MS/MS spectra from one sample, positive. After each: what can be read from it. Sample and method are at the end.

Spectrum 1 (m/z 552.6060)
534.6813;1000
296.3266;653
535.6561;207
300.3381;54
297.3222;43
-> Best ion formula, uncertain: C37H78NO+. This scan alone may not settle the call. tR 68.1 min.

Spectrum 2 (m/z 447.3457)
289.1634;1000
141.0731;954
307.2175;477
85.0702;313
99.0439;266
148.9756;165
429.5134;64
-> Best ion formula, uncertain: C28H47O4+. This scan alone may not settle the call. Some main peaks are unassigned, so the spectrum may be mixed. tR 68.1 min.

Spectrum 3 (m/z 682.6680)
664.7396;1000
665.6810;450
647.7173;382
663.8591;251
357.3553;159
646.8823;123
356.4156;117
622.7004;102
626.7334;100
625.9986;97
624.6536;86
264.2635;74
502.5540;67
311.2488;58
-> Reads as inorganic or metal-containing ion. tR 68.2 min.

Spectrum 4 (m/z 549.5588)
549.5623;1000 [C37H73O2+ precursor]
495.5144;229 [C33H67O2+ (C4H6 lost)]
97.1012;30 [C7H13+]
95.0854;30 [C7H11+]
109.1012;27 [C8H13+]
123.1168;21 [C9H15+]
111.1169;18 [C8H15+]
475.4889;16 [C33H63O+ (C4H10O lost)]
125.1331;13 [C9H17+]
149.1328;11 [C11H17+]
135.1169;11 [C10H15+]
139.1120;10 [C9H15O+]
163.1486;10 [C12H19+]
167.1434;10 [C11H19O+]
-> Best ion formula, uncertain: C37H73O2+. tR 68.2 min.

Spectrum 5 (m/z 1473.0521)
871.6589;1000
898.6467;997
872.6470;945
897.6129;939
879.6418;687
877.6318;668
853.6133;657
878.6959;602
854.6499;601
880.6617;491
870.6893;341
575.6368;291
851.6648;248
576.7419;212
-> Best ion formula, uncertain: C81H152NO17P2+. This scan alone may not settle the call. Some main peaks are unassigned, so the spectrum may be mixed. tR 68.3 min.

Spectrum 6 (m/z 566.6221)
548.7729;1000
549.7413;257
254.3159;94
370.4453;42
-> The ion is C38H80NO+. This scan alone may not settle the call. tR 68.4 min.

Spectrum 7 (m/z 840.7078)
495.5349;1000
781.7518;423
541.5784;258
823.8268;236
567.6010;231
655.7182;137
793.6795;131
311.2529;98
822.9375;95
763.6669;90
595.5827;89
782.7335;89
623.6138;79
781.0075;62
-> Best ion formula, uncertain: C53H94NO6+. This scan alone may not settle the call. tR 68.4 min.

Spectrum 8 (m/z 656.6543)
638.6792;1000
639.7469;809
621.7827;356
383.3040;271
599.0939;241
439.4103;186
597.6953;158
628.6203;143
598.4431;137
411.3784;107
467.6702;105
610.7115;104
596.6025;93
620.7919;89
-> Reads as inorganic or metal-containing ion. tR 68.5 min.

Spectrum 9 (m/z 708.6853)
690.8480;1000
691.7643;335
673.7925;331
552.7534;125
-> Best ion formula, uncertain: C45H90NO4+. This scan alone may not settle the call. Some main peaks are unassigned, so the spectrum may be mixed. tR 68.5 min.

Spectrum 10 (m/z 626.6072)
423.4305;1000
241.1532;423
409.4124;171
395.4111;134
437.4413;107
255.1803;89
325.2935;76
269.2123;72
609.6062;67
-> The ion is C39H80NO4+. This scan alone may not settle the call. tR 68.5 min.

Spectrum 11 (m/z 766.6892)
521.5248;1000
549.5593;618 [C37H73O2+]
495.5008;582
467.4894;384
493.5352;378 [C34H69O+]
577.5813;155
749.7246;107
523.5324;83
-> The ion is C47H92NO6+. This scan alone may not settle the call. tR 68.6 min.

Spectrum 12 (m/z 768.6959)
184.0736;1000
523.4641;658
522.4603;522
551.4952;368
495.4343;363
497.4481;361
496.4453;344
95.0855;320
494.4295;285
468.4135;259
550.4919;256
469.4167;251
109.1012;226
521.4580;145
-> Fragments with one fitting formula: 109.1012 C8H13+, 95.0855 C7H11+. tR 68.6 min.

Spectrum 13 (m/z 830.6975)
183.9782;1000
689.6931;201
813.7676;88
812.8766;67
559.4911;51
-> Best ion formula, uncertain: C48H97NO7P+. This scan alone may not settle the call. tR 68.7 min.

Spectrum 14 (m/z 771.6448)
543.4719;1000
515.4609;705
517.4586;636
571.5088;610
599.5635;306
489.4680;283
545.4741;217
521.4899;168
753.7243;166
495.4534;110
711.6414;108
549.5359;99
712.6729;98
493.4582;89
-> The ion is C47H88NaO6+. This scan alone may not settle the call. tR 68.7 min.

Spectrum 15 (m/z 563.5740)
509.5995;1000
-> Reads as inorganic or metal-containing ion. This scan alone may not settle the call. tR 68.8 min.

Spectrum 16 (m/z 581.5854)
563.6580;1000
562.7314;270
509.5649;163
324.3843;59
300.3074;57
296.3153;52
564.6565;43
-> Best ion formula, uncertain: C38H77O3+. Another ion of the same compound would help confirm this. tR 68.8 min.

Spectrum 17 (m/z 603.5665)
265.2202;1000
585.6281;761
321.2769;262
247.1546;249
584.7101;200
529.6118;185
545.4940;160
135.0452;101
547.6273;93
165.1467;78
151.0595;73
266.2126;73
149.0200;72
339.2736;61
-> Best ion formula, uncertain: C38H76NaO3+. Another ion of the same compound would help confirm this. tR 68.8 min.

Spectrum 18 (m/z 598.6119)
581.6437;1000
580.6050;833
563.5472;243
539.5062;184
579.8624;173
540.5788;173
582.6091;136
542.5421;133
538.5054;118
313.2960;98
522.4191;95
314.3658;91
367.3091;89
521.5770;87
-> Best ion formula, uncertain: C38H80NO3+. tR 68.9 min.

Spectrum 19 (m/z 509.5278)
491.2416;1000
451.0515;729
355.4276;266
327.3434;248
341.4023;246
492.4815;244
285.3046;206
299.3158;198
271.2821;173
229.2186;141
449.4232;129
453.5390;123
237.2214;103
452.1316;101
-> Best ion formula, uncertain: C34H69O2+. This scan alone may not settle the call. Some main peaks are unassigned, so the spectrum may be mixed. tR 68.9 min.

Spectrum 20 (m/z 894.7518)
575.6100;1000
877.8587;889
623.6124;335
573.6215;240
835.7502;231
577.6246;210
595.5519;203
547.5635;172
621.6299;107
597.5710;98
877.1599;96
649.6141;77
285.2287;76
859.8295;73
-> Best ion formula, uncertain: C57H100NO6+. tR 69.0 min.

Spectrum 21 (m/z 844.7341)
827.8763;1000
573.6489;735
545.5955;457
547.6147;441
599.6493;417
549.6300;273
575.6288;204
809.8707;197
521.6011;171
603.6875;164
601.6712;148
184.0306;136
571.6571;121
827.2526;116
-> Best ion formula, uncertain: C53H98NO6+. This scan alone may not settle the call. tR 69.1 min.

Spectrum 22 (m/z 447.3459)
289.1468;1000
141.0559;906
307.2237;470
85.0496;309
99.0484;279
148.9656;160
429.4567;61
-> The ion is C28H47O4+. This scan alone may not settle the call. Some main peaks are unassigned, so the spectrum may be mixed. tR 69.1 min.

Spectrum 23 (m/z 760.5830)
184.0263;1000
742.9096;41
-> Best ion formula, uncertain: C42H83NO8P+. This scan alone may not settle the call. Some main peaks are unassigned, so the spectrum may be mixed. tR 69.1 min.

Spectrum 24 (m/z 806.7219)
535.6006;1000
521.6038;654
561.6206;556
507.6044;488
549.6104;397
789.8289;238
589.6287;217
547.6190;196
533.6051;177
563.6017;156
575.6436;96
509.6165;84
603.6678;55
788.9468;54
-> Best ion formula, uncertain: C50H96NO6+. tR 69.2 min.

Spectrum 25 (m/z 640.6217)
451.5257;1000 [C32H67+ (C8H15NO4 lost)]
227.1895;366
423.4869;238
437.5287;188
255.2340;123
623.5994;107 [C40H79O4+ (NH3 lost)]
622.5686;74
241.2819;70
-> Best ion formula, uncertain: C40H82NO4+. tR 69.2 min.

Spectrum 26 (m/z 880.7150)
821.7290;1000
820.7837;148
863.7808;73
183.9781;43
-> Best ion formula, uncertain: C50H100NNaO7P+. This scan alone may not settle the call. tR 69.3 min.

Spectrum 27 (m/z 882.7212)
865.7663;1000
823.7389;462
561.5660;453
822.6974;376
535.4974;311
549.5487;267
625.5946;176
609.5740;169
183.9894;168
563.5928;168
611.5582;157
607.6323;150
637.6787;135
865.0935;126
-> Best ion formula, uncertain: C52H99NO7P+. The selected precursor is its M+2 isotope peak. tR 69.3 min.

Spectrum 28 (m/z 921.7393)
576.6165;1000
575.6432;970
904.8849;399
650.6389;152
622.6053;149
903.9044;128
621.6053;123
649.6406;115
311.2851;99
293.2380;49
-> Best ion formula, uncertain: C54H102N2O7P+. Another ion of the same compound would help confirm this. tR 69.3 min.

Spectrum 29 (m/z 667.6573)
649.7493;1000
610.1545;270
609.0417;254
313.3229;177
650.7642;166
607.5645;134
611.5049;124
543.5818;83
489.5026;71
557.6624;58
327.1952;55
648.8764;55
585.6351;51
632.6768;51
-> Best ion formula, uncertain: C43H87O4+. This scan alone may not settle the call. Some main peaks are unassigned, so the spectrum may be mixed. tR 69.4 min.

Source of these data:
Organism: Homo sapiens
MS platform: LTQ Orbitrap Velos
Sample metadata: time: 7 hours; treatment: icMERS-CoV infection; material: Calu-3 2B4 cells; method: lipidomics, positive mode
Data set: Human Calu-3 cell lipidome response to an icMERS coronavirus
